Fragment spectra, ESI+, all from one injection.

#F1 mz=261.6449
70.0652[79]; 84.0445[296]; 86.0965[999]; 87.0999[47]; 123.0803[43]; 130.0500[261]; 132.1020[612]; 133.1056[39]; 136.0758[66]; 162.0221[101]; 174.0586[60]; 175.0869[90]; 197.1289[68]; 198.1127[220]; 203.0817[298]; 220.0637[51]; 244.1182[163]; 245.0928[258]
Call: No confident match or formula. It comes off at 286 s. Energy setting: 35.

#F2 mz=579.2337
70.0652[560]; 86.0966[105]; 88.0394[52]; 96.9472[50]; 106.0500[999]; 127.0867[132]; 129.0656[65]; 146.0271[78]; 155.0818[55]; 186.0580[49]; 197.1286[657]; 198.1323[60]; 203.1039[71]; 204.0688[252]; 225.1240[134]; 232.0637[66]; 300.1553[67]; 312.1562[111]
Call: Low-mass fragments fit 155.0818 C7H11N2O2+, 129.0656 C5H9N2O2+, 127.0867 C6H11N2O+, 106.0500 C3H8NO3+, 88.0394 C3H6NO2+, 86.0966 C5H12N+, 70.0652 C4H8N+. Possible markers: 70.0652 (proline immonium). Ranked ion formulas (unconfirmed): C23H39N4O11S+, score 0.13. It comes off at 291 s. Energy setting: 35.

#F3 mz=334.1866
60.0808[251] "C3H10N+"; 85.0285[999] "C4H5O2+"; 86.0318[40]; 109.0649[73] "C7H9O+"; 113.0596[147] "C6H9O2+"; 127.0755[34]; 131.0704[54] "C6H11O3+"; 137.0598[866] "C8H9O2+"; 138.0631[87]; 144.1019[90] "C7H14NO2+"; 145.0496[168] "C6H9O4+"; 155.0704[197] "C8H11O3+"; 173.0808[111] "C8H13O4+"; 211.0973[38]; 239.0916[130] "C12H15O5+ loss of C3H13NO2"; 257.1023[114] "C12H17O6+ loss of C3H11NO"; 334.1865[820] "C15H28NO7+ precursor"
Call: A weak lead: CAR 8:1;O3, C15H27NO7, [M+H]+. It comes off at 260 s. Energy setting: 35.

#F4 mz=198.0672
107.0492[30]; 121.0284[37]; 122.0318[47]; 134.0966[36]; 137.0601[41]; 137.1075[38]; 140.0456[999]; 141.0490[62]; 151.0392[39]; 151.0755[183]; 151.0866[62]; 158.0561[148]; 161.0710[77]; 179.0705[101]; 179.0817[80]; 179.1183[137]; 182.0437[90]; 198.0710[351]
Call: Unassigned. The spectrum may be mixed. It comes off at 260 s. Energy setting: 35.

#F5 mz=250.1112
69.0336[157] "C4H5O+"; 76.0216[317] "C2H6NS+"; 84.0445[137] "C4H6NO+"; 88.0394[49] "C3H6NO2+"; 102.0551[122] "C4H8NO2+"; 118.0322[479] "C4H8NOS+"; 119.0162[441] "C4H7O2S+"; 130.0500[127] "C5H8NO3+"; 144.0479[999] "C6H10NOS+"; 145.0515[72]; 146.0272[166] "C5H8NO2S+"; 162.0585[464] "C6H12NO2S+ loss of C4H8O2"; 168.0479[348] "C8H10NOS+ loss of C2H10O3"; 186.0585[265] "C8H12NO2S+ loss of C2H8O2"; 190.0535[212] "C7H12NO3S+ loss of C3H8O"; 191.0375[351] "C7H11O4S+ loss of C3H9N"; 204.0691[276] "C8H14NO3S+ loss of C2H6O"; 208.0640[100] "C7H14NO4S+ loss of C3H6"
Call: Tentative composition C10H20NO4S+. The spectrum may be mixed. It comes off at 286 s. Energy setting: 35.

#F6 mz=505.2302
84.0444[450] "C4H6NO+"; 101.0710[171] "C4H9N2O+"; 109.0649[131] "C7H9O+"; 127.0754[208] "C7H11O2+"; 129.0659[425] "C5H9N2O2+"; 130.0499[524] "C5H8NO3+"; 137.0598[664] "C8H9O2+"; 147.0766[312] "C5H11N2O3+"; 154.0863[414] "C8H12NO2+"; 155.0705[195] "C8H11O3+"; 172.0969[999] "C8H14NO3+"; 188.0708[288] "C11H10NO2+"; 237.1235[99] "C12H17N2O3+"; 238.1076[211] "C12H16NO4+"; 256.1181[148] "C12H18NO5+"; 265.1183[353] "C13H17N2O4+"; 283.1295[141] "C13H19N2O5+"; 301.1399[103] "C13H21N2O6+"
Call: Likely formula C24H32N4O8 ([M+H]+, ion C24H33N4O8+). Class: Carboxylic acids and derivatives. It comes off at 275 s. Energy setting: 35.

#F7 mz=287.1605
81.0699[128] "C6H9+"; 83.0604[80] "C4H7N2+"; 84.0445[260] "C4H6NO+"; 85.0285[83] "C4H5O2+"; 85.0648[353] "C5H9O+"; 95.0856[254] "C7H11+"; 99.0805[927] "C6H11O+"; 100.0841[52]; 101.0710[214] "C4H9N2O+"; 102.0550[92] "C4H8NO2+"; 123.0806[360] "C8H11O+"; 129.0660[317] "C5H9N2O2+"; 130.0499[999] "C5H8NO3+"; 140.1070[94] "C8H14NO+"; 141.0911[224] "C8H13O2+"; 147.0766[526] "C5H11N2O3+"; 158.1178[223] "C8H16NO2+"; 269.1496[50] "C13H21N2O4+ loss of H2O"
Call: Likely formula C13H22N2O5 ([M+H]+, ion C13H23N2O5+). It comes off at 293 s. Energy setting: 35.

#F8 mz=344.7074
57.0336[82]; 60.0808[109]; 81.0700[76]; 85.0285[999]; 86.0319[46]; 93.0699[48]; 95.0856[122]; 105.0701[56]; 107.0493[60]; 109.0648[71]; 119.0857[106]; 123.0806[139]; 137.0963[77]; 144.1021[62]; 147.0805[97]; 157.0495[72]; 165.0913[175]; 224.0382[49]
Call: Low-mass fragments fit 144.1021 C7H14NO2+, 137.0963 C9H13O+, 123.0806 C8H11O+, 119.0857 C9H11+, 109.0648 C7H9O+, 107.0493 C7H7O+, 105.0701 C8H9+, 95.0856 C7H11+, 85.0285 C4H5O2+, 81.0700 C6H9+, 60.0808 C3H10N+, 57.0336 C3H5O+. Possible markers: 85.0285 (the acylcarnitine marker). It comes off at 287 s. Energy setting: 35.

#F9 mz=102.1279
58.0651[6] "C3H8N+ loss of C3H8"; 61.0397[29]; 74.0965[24] "C4H12N+ loss of C2H4"; 102.1278[999] "C6H16N+ precursor"
Call: Likely formula C6H15N ([M+H]+, ion C6H16N+). Class: Organonitrogen compounds. It comes off at 285 s. Energy setting: 35.
Candidates for C6H15N [M+H]+, with the chance of each: 0.41 Triethylamine, CCN(CC)CC; 0.12 hexylamine, CCCCCCN; 0.47 none of these

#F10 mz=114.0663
44.0495[120] "C2H6N+ loss of C2H2N2O"; 86.0714[62] "C3H8N3+ loss of CO"; 114.0663[999] "C4H8N3O+ precursor"
Call: Likely Creatinine, CN1CC(=O)NC1=N (C4H7N3O, [M+H]+). It comes off at 290 s. Energy setting: 35.
Candidates for C4H7N3O [M+H]+, with the chance of each: 0.85 Creatinine, CN1CC(=O)NC1=N; 0.15 none of these

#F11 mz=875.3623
121.0285[48] "C7H5O2+"; 126.0550[999] "C6H8NO2+"; 127.0581[57]; 132.1020[105] "C6H14NO2+"; 138.0551[201] "C7H8NO2+"; 144.0657[264] "C6H10NO3+"; 167.0340[84] "C8H7O4+"; 168.0658[111] "C8H10NO3+"; 173.1287[87] "C8H17N2O2+"; 179.0345[43]; 186.0762[522] "C8H12NO4+"; 197.0450[58]; 201.1241[47] "C9H17N2O3+"; 204.0868[731] "C8H14NO5+"; 205.0904[53]; 219.1342[472] "C9H19N2O4+"; 274.0927[230] "C11H16NO7+"; 292.1023[50] "C11H18NO8+"
Call: Tentative composition C34H59N4O22+. It comes off at 271 s. Energy setting: 35.

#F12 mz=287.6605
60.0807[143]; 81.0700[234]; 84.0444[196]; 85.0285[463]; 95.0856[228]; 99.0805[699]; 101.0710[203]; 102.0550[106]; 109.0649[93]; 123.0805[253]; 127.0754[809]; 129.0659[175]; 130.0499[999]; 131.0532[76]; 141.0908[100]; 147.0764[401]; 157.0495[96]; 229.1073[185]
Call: Low-mass fragments fit 85.0285 C4H5O2+, 84.0444 C4H6NO+, 81.0700 C6H9+, 60.0807 C3H10N+. Possible markers: 85.0285 (the acylcarnitine marker), 84.0444 (glutamate or glutamine fragment). It comes off at 271 s. Energy setting: 35.

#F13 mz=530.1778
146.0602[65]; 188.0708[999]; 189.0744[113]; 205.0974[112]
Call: Ranked ion formulas (unconfirmed): C25H28N3O10+, score 0.65. If right, neutral C25H27N3O10, [M+H]+. Assuming C25H28N3O10+: peaks explained: 205.0974 C11H13N2O2+, 188.0708 C11H10NO2+, 146.0602 C9H8NO+. It comes off at 275 s. Energy setting: 35.

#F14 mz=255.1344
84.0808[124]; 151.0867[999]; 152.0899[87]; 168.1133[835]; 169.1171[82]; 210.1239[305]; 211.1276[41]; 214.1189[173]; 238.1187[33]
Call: Low-mass fragments fit 151.0867 C8H11N2O+, 84.0808 C5H10N+. It comes off at 265 s. Energy setting: 35.

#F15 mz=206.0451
160.0395[51] "C9H6NO2+ loss of CH2O2"; 178.0500[759] "C9H8NO3+ loss of CO"; 179.0535[76]; 188.0344[80] "C10H6NO3+ loss of H2O"; 206.0449[999] "C10H8NO4+ precursor"
Call: [M+H]+ of C10H7NO4; a weak lead is xanthurenic acid, O=C(O)c1cc(O)c2cccc(O)c2n1 or something close to it. Class: Quinolines and derivatives. It comes off at 283 s. Energy setting: 35.
Candidates for C10H7NO4 [M+H]+, with the chance of each: 0.38 xanthurenic acid, O=C(O)c1cc(O)c2cccc(O)c2n1; 0.62 none of these

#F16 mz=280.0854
81.0699[63] "C6H9+"; 84.0444[139] "C4H6NO+"; 101.0709[41]; 107.0492[177] "C7H7O+"; 109.0648[131] "C7H9O+"; 120.0809[60] "C8H10N+"; 121.0844[66]; 126.0220[561] "C2H8NO3S+"; 129.0660[112]; 130.0499[999] "C5H8NO3+"; 132.0655[111] "C5H10NO3+"; 133.0688[37]; 135.0441[163] "C8H7O2+"; 137.0598[293] "C8H9O2+"; 147.0765[135]; 152.0707[152] "C8H10NO2+"; 234.0797[100] "C9H16NO4S+ loss of CH2O2"; 262.0742[53] "C10H16NO5S+ loss of H2O"
Call: A weak lead: FA 8:2;O2 amide of taurine, C10H17NO6S, [M+H]+. It comes off at 257 s. Energy setting: 35.

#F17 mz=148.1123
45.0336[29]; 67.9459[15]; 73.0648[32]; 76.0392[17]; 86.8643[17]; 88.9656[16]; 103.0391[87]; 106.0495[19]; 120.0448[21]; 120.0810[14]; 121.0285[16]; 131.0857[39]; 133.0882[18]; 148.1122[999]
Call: The ion is C10H14N+. This scan alone may not settle the call. It comes off at 261 s. Energy setting: 35.

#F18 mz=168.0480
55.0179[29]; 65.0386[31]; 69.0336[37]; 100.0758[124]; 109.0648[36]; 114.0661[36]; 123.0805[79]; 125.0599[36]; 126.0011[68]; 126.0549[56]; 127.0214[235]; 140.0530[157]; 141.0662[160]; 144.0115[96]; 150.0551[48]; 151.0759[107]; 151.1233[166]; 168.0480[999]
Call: Tentative composition C8H10NOS+. It comes off at 290 s. Energy setting: 35.

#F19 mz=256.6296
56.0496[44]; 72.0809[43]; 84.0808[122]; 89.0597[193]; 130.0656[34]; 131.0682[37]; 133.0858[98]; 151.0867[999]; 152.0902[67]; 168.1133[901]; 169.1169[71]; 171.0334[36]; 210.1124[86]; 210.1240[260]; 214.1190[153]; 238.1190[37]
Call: Not annotated. It comes off at 268 s. Energy setting: 35.

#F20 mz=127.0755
43.0179[87] "C2H3O+ loss of C5H8O"; 43.0291[66]; 57.0448[999]; 67.0543[78] "C5H7+ loss of C2H4O2"; 81.0448[112]; 81.0699[618] "C6H9+ loss of CH2O2"; 82.0651[186]; 82.0732[58]; 84.0808[67]; 85.0649[860] "C5H9O+ loss of C2H2O"; 86.0601[117]; 87.0264[66]; 99.0442[81] "C5H7O2+ loss of C2H4"; 100.0507[54]; 100.0758[85]; 109.0649[200] "C7H9O+ loss of H2O"; 110.0602[70]; 127.0754[248] "C7H11O2+ precursor"
Call: Likely formula C7H10O2 ([M+H]+, ion C7H11O2+). It comes off at 292 s. Energy setting: 35.

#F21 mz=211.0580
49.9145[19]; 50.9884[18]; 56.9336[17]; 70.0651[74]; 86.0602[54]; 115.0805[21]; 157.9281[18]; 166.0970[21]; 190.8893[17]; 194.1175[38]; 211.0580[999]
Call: Not annotated. It comes off at 277 s. Energy setting: 35.

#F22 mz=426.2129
58.0652[999] "C3H8N+"; 250.1805[47] "C15H24NO2+"; 426.2131[38] "C21H32NO8+ precursor"
Call: [M+H]+ of C21H31NO8; a weak lead is O-Desmethyltramadol glucuronide, CN(C)CC1CCCCC1(O)c1cccc(OC2OC(C(=O)O)C(O)C(O)C2O)c1 or something close to it. Class: Organooxygen compounds. It comes off at 278 s. Energy setting: 35.
Candidates for C21H31NO8 [M+H]+, with the chance of each: 0.51 O-Desmethyltramadol glucuronide, CN(C)CC1CCCCC1(O)c1cccc(OC2OC(C(=O)O)C(O)C(O)C2O)c1; 0.11 CN(C)CC1CCCCC1(OC1OC(C(=O)O)C(O)C(O)C1O)c1cccc(O)c1; 0.38 none of these

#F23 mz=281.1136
70.0288[333] "C3H4NO+"; 74.0237[117] "C2H4NO2+"; 88.0394[62] "C3H6NO2+"; 120.0809[999] "C8H10N+"; 121.0842[83]; 131.0491[39]; 136.0619[875]; 137.0654[51]; 149.0598[33]; 162.0412[501]; 163.0446[33]; 166.0864[506] "C9H12NO2+"; 167.0896[57]; 189.1026[63] "C11H13N2O+ loss of C2H4O4"; 218.0810[39]; 235.1080[256] "C12H15N2O3+ loss of CH2O2"; 236.1119[37]
Call: [M+H]+ of C13H16N2O5; probably Asp-Phe, NC(CC(=O)O)C(=O)NC(Cc1ccccc1)C(=O)O or a near isomer. Class: Carboxylic acids and derivatives. It comes off at 293 s. Energy setting: 35.
Candidates for C13H16N2O5 [M+H]+, with the chance of each: 0.72 Asp-Phe, NC(CC(=O)O)C(=O)NC(Cc1ccccc1)C(=O)O; 0.15 beta-aspartyl-phenylalanine, NC(CC(=O)NC(Cc1ccccc1)C(=O)O)C(=O)O; 0.13 none of these

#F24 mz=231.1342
57.0699[833] "C4H9+"; 83.0605[111] "C4H7N2+"; 85.0649[105] "C5H9O+"; 88.0393[78] "C3H6NO2+"; 100.0394[164] "C4H6NO2+"; 101.0710[212] "C4H9N2O+"; 102.0914[125] "C5H12NO+"; 105.0659[76] "C3H9N2O2+"; 129.0659[503] "C5H9N2O2+"; 130.0499[834] "C5H8NO3+"; 143.1180[219] "C7H15N2O+ loss of C3H4O3"; 147.0765[999] "C5H11N2O3+ loss of C5H8O"; 148.0798[65]; 161.0923[58] "C6H13N2O3+ loss of C4H6O"; 171.1129[95] "C8H15N2O2+ loss of C2H4O2"; 172.0970[294] "C8H14NO3+ loss of C2H5NO"; 185.1286[77] "C9H17N2O2+ loss of CH2O2"; 189.1235[288] "C8H17N2O3+ loss of C2H2O"
Call: [M+H]+ of C10H18N2O4; a weak lead is valerylglutamine, CCCCC(=O)NC(CCC(N)=O)C(=O)O or something close to it. It comes off at 271 s. Energy setting: 35.

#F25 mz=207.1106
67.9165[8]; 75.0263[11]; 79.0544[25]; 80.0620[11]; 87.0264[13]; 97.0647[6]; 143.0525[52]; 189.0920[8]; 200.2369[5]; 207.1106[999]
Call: The ion is C9H16N2NaO2+. Another ion of the same compound would help confirm this. It comes off at 253 s. Energy setting: 35.

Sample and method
Instrument: Thermo Orbitrap Exploris 480
Run type: pooled QC
This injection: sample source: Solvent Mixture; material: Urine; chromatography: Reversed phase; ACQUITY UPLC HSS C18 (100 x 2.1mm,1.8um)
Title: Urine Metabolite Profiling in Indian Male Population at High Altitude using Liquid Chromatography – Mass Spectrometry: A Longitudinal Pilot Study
